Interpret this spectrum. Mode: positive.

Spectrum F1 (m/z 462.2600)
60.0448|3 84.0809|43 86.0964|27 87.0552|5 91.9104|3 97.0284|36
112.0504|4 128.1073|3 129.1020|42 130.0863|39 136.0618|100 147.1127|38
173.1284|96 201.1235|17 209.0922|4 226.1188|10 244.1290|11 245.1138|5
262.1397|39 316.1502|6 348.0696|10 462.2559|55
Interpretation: Small ions: 173.1284 C8H17N2O2+, 147.1127 C6H15N2O2+, 136.0618 C5H6N5+, 130.0863 C6H12NO2+, 129.1020 C6H13N2O+, 97.0284 C5H5O2+, 87.0552 C3H7N2O+, 86.0964 C5H12N+, 84.0809 C5H10N+. Commonly read as 136.0618 (protonated adenine), 86.0964 (leucine or isoleucine immonium), 84.0809 (lysine or pipecolate immonium), though other structures fit. Formula: undetermined. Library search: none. It comes off at 21 s.

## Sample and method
Source: Mus musculus
Instrument: Q Exactive
Preparation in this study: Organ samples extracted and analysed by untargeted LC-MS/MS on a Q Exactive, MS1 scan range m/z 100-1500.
Sex: female
Material: thymus
Title: ABX 3D Mouse Plates 22-28
Keywords: 3DMouse
Accession: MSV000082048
